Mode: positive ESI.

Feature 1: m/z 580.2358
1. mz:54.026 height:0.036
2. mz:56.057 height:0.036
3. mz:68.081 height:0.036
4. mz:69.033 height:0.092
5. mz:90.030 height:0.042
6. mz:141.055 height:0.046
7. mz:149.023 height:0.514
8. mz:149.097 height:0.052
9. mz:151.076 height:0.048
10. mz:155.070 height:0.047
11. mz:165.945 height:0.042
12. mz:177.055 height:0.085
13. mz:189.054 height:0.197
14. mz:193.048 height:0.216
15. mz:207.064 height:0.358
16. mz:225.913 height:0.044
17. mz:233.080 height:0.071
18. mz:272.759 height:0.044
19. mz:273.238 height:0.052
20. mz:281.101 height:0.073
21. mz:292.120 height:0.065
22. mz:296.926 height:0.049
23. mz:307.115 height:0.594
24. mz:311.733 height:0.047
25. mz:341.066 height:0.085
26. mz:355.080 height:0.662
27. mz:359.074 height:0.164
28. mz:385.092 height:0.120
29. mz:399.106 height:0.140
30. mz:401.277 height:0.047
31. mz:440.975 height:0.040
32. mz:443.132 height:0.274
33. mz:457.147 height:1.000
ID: Ion formula probably C28H38NO12+. Elutes at 958 s.

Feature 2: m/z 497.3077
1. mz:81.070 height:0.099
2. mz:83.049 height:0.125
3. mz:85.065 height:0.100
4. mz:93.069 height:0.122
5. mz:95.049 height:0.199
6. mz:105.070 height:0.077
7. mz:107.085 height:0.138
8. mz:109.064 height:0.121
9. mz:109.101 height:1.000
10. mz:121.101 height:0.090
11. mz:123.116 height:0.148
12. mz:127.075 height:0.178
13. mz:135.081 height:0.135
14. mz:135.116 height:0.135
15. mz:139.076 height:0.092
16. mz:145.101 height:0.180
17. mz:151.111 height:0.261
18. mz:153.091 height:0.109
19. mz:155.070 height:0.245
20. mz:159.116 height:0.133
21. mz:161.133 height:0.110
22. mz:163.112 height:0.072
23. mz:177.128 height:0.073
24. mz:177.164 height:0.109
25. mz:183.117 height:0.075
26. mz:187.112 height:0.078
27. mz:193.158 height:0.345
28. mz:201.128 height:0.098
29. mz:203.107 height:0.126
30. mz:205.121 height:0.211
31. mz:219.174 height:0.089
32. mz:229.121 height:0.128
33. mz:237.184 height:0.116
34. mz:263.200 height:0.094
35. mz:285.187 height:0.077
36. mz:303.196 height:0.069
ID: Ion C27H45O8+, likely [M+H]+ of C27H44O8; structure open. Elutes at 958 s.
Fragment ions: m/z 81.070 C6H9+; m/z 83.049 C5H7O+; m/z 85.065 C5H9O+; m/z 93.069 C7H9+; m/z 95.049 C6H7O+; m/z 105.070 C8H9+; m/z 107.085 C8H11+; m/z 109.064 C7H9O+; m/z 109.101 C8H13+; m/z 121.101 C9H13+; m/z 123.116 C9H15+; m/z 127.075 C7H11O2+; m/z 135.081 C9H11O+; m/z 135.116 C10H15+; m/z 139.076 C8H11O2+; m/z 145.101 C11H13+; m/z 151.111 C10H15O+; m/z 153.091 C9H13O2+; m/z 155.070 C8H11O3+; m/z 159.116 C12H15+; m/z 161.133 C12H17+; m/z 183.117 C14H15+; m/z 187.112 C13H15O+; m/z 193.158 C13H21O+; m/z 205.121 C13H17O2+; m/z 219.174 C15H23O+; m/z 229.121 C15H17O2+; m/z 237.184 C15H25O2+; m/z 263.200 C17H27O2+

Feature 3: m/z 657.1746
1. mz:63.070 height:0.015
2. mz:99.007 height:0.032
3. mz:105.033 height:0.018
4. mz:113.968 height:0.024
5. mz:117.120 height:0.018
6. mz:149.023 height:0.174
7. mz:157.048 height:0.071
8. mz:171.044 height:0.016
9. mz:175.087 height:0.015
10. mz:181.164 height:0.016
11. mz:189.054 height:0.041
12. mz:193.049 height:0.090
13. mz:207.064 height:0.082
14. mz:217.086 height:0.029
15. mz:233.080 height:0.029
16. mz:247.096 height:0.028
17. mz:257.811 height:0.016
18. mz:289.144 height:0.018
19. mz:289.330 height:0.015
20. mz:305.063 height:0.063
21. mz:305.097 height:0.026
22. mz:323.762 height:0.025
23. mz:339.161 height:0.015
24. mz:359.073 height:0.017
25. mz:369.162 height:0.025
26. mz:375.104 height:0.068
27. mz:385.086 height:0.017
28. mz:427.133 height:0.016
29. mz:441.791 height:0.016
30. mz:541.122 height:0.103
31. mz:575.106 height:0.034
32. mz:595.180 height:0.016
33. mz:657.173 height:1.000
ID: Ion formula probably C30H34NaO15+. Elutes at 962 s.
Fragment ions: m/z 99.007 C4H3O3+; m/z 105.033 C7H5O+; m/z 149.023 C8H5O3+; m/z 157.048 C7H9O4+; m/z 171.044 C11H7O2+; m/z 189.054 C11H9O3+; m/z 193.049 C10H9O4+; m/z 207.064 C11H11O4+; m/z 217.086 C13H13O3+; m/z 233.080 C13H13O4+; m/z 247.096 C14H15O4+; m/z 305.063 C15H13O7+; m/z 359.073 C16H16NaO8+; m/z 369.162 C29H21+; m/z 375.104 C17H20NaO8+; m/z 657.173 precursor

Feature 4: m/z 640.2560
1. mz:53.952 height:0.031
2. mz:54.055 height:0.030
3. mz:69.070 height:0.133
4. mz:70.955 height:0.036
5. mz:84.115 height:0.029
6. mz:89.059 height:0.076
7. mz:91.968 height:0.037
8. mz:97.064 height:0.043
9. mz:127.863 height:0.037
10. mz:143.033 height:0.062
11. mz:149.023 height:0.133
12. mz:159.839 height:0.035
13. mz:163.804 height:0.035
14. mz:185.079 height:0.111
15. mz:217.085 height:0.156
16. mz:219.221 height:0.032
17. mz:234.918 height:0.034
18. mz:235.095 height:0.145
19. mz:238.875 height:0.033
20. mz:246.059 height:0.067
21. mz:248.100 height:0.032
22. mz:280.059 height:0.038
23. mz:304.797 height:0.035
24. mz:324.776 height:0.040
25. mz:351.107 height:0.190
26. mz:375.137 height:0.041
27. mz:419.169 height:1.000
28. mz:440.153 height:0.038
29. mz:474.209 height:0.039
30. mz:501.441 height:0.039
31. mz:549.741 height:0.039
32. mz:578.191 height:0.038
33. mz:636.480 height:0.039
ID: Ion C30H42NO14+, likely [M+NH4]+ of C30H38O14; structure open. Another ion of the same compound would help confirm this. Elutes at 963 s.
Fragment ions: m/z 69.070 C5H9+; m/z 89.059 C4H9O2+; m/z 97.064 C6H9O+; m/z 143.033 C6H7O4+; m/z 149.023 C8H5O3+; m/z 185.079 C9H13O4+; m/z 217.085 C13H13O3+; m/z 235.095 C13H15O4+; m/z 246.059 C9H12NO7+; m/z 351.107 C17H19O8+; m/z 419.169 C22H27O8+

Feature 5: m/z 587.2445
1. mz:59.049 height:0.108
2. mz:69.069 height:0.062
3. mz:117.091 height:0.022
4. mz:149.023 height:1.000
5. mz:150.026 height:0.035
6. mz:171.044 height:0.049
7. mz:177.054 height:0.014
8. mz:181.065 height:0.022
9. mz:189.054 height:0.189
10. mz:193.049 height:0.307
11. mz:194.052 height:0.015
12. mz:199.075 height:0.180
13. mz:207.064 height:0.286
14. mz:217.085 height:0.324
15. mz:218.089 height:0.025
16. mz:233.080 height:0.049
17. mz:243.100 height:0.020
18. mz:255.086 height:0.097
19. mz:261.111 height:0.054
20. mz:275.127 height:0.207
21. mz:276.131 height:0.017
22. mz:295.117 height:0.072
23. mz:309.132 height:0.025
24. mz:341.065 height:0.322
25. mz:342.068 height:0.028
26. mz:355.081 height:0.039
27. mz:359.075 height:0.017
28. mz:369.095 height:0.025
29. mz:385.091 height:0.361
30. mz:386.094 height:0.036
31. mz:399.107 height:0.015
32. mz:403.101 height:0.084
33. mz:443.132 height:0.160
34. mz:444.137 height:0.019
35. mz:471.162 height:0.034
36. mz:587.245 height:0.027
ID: Ion formula probably C31H39O11+. Elutes at 968 s.
Fragment ions: m/z 59.049 C3H7O+; m/z 69.069 C5H9+; m/z 149.023 C8H5O3+; m/z 171.044 C11H7O2+; m/z 189.054 C11H9O3+; m/z 193.049 C10H9O4+; m/z 199.075 C13H11O2+; m/z 207.064 C11H11O4+; m/z 217.085 C13H13O3+; m/z 233.080 C13H13O4+; m/z 255.086 C12H15O6+; m/z 261.111 C15H17O4+; m/z 275.127 C16H19O4+; m/z 295.117 C15H19O6+; m/z 341.065 C18H13O7+; m/z 385.091 C20H17O8+; m/z 403.101 C20H19O9+; m/z 443.132 C23H23O9+; m/z 587.245 precursor

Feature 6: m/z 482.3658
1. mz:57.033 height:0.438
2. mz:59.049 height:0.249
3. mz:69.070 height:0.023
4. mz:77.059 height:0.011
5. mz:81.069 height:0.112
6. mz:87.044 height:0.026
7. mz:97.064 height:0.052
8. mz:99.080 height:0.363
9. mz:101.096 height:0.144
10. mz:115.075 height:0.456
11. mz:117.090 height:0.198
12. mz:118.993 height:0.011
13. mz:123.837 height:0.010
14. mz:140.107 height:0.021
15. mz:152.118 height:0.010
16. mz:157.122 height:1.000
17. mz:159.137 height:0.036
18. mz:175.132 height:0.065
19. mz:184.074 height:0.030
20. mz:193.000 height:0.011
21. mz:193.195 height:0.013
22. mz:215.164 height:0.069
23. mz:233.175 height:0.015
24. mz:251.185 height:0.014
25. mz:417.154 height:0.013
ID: Ion C24H52NO8+, likely [M+NH4]+ of C24H48O8; structure open. Elutes at 969 s.
Fragment ions: m/z 57.033 C3H5O+; m/z 59.049 C3H7O+; m/z 81.069 C6H9+; m/z 97.064 C6H9O+; m/z 99.080 C6H11O+; m/z 101.096 C6H13O+; m/z 115.075 C6H11O2+; m/z 117.090 C6H13O2+; m/z 157.122 C9H17O2+; m/z 175.132 C9H19O3+; m/z 215.164 C12H23O3+
Ranked candidates for C24H48O8 [M+NH4]+: C=CCOCC(C)OCC(C)OCC(C)OCC(C)OCC(C)OCC(C)OCC(C)O (in silico), p=22%; not listed, p=78%

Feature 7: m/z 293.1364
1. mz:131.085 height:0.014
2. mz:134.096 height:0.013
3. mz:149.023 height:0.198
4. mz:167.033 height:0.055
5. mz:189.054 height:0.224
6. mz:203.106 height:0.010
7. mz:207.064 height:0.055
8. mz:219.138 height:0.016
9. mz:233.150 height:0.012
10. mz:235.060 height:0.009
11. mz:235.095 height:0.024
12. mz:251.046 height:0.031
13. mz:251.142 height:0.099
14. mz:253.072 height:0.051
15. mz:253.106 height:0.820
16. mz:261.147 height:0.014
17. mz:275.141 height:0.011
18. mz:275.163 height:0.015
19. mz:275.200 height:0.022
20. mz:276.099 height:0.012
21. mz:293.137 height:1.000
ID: Ion formula probably C16H21O5+. Elutes at 971 s.
Fragment ions: m/z 149.023 C8H5O3+; m/z 167.033 C8H7O4+; m/z 189.054 C11H9O3+; m/z 207.064 C11H11O4+; m/z 253.106 C13H17O5+; m/z 293.137 precursor

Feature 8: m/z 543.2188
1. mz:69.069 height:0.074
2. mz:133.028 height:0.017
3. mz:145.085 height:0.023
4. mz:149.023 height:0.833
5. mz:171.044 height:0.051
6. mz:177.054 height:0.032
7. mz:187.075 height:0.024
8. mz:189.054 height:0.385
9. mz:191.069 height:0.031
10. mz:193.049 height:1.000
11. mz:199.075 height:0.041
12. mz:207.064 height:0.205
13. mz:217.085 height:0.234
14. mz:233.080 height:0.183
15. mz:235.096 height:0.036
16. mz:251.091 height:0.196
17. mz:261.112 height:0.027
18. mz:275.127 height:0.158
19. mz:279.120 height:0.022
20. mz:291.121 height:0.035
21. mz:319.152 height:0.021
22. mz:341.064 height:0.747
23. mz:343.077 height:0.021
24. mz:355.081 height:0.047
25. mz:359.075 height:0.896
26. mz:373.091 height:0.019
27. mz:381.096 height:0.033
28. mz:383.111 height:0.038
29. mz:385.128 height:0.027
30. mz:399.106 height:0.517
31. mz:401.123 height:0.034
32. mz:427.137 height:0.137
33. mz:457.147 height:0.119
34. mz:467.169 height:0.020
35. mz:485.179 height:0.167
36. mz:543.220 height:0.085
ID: Ion C29H35O10+, likely [M+H]+ of C29H34O10; structure open. Elutes at 972 s.
Fragment ions: m/z 69.069 C5H9+; m/z 149.023 C8H5O3+; m/z 171.044 C11H7O2+; m/z 189.054 C11H9O3+; m/z 193.049 C10H9O4+; m/z 199.075 C13H11O2+; m/z 207.064 C11H11O4+; m/z 217.085 C13H13O3+; m/z 233.080 C13H13O4+; m/z 251.091 C13H15O5+; m/z 275.127 C16H19O4+; m/z 341.064 C18H13O7+; m/z 355.081 C19H15O7+; m/z 359.075 C18H15O8+; m/z 399.106 C21H19O8+; m/z 427.137 C23H23O8+; m/z 457.147 C24H25O9+; m/z 485.179 C26H29O9+; m/z 543.220 precursor

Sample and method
Source given for the study: environmental samples
Acquired on: LTQ Orbitrap Elite
Preparation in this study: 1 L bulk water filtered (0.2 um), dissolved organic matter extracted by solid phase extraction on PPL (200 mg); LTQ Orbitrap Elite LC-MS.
Extract: solid phase extraction, PPL 200 mg
Material: bulk seawater dissolved organic matter
Dataset: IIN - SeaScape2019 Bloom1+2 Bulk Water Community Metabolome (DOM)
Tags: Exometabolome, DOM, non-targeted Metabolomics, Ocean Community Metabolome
